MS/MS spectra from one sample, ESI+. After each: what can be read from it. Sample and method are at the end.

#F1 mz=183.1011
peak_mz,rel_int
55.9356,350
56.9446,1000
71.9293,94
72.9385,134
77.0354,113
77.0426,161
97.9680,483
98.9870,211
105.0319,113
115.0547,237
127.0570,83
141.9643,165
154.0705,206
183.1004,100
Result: Tentative composition C10H15O3+. This spectrum alone may not be enough to confirm it. Much of the strong signal is not assigned to this ion. RT 17.1 min.

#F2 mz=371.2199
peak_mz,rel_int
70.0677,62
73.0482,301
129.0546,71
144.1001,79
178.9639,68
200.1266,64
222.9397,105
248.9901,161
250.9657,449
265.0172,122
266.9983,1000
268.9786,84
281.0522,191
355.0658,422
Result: Reads as siloxane background ion. Confidence 0.95. RT 17.1 min.

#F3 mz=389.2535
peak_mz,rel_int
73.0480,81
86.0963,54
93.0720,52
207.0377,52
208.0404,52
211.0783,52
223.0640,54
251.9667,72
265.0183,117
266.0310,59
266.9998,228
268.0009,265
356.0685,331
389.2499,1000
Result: Low-mass fragments fit 86.0963 C5H12N+. Possible markers: 86.0963 (leucine or isoleucine immonium). No confident formula. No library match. RT 17.2 min.

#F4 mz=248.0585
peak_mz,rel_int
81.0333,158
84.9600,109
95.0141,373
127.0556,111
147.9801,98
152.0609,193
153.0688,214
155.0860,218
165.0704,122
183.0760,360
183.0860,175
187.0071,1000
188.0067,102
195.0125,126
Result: Low-mass fragments fit 127.0556 C10H7+, 95.0141 C5H3O2+. No confident formula. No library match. RT 17.2 min.

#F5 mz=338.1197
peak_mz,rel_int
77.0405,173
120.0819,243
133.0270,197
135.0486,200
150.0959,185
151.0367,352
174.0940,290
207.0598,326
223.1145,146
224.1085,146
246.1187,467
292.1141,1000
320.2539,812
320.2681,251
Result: Precursor loses CH2O2 to 292.1141. Low-mass fragments fit 120.0819 C8H10N+. Possible markers: 120.0819 (phenylalanine immonium). No confident formula. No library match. RT 17.2 min.

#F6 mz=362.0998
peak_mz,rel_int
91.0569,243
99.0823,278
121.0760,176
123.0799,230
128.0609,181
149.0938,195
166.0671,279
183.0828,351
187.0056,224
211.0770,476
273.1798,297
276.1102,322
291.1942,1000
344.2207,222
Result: Tentative composition C19H17NNaO5+. RT 17.2 min.

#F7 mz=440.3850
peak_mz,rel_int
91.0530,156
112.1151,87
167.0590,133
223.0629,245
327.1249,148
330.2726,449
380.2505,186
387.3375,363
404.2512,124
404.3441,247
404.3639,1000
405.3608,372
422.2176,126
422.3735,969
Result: Precursor loses 2 H2O to 404.3639. No confident formula. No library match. RT 17.2 min.

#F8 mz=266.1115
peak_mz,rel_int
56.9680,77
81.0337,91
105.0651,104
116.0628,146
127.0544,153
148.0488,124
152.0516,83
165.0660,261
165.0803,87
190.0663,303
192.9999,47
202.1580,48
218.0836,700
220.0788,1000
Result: Low-mass fragments fit 105.0651 C3H9N2O2+. No confident formula. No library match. RT 17.2 min.

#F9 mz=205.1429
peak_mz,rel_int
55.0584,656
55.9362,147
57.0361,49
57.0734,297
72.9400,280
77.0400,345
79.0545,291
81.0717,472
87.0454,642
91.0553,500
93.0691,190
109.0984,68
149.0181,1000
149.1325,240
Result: Tentative composition C10H21O4+. Much of the strong signal is not assigned to this ion. RT 17.3 min.

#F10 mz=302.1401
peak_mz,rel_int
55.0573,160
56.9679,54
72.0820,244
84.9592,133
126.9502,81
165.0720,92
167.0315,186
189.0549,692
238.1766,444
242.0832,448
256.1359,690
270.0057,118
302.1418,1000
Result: Tentative composition C17H20NO4+. This ion alone may not settle the call. RT 17.3 min.

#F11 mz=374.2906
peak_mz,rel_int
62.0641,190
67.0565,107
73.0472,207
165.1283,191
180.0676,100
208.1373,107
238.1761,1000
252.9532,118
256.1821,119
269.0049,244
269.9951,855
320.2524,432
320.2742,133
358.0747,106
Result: Tentative composition C20H40NO5+. This spectrum alone may not be enough to confirm it. Much of the strong signal is not assigned to this ion. RT 17.5 min.

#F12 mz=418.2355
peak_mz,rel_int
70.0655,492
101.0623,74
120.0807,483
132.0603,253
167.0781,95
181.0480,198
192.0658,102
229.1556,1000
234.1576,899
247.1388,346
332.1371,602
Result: Low-mass fragments fit 120.0807 C8H10N+, 70.0655 C4H8N+. Possible markers: 120.0807 (phenylalanine immonium), 70.0655 (proline immonium). No confident formula. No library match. RT 17.5 min.

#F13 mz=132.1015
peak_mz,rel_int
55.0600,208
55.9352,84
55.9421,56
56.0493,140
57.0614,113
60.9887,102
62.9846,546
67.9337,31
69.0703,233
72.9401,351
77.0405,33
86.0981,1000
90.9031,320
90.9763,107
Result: Composition C6H14NO2+; not identified further. Much of the strong signal is not assigned to this ion. RT 17.5 min.

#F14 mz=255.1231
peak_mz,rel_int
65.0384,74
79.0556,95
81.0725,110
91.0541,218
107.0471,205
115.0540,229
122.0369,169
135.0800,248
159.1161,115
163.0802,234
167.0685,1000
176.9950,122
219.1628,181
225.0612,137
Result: Likely formula C13H18O5 ([M+H]+, ion C13H19O5+). Much of the strong signal is not assigned to this ion. RT 17.5 min.

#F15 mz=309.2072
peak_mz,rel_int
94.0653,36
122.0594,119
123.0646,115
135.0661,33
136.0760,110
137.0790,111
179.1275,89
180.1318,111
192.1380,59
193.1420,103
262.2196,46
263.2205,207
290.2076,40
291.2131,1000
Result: Tentative composition C18H29O4+. This ion alone may not settle the call. Much of the strong signal is not assigned to this ion. RT 17.5 min.

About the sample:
Source given for the study: vinegar
Acquired on: Agilent 5977B,  TripleTOF5600
This injection: material: commercial vinegar
Title: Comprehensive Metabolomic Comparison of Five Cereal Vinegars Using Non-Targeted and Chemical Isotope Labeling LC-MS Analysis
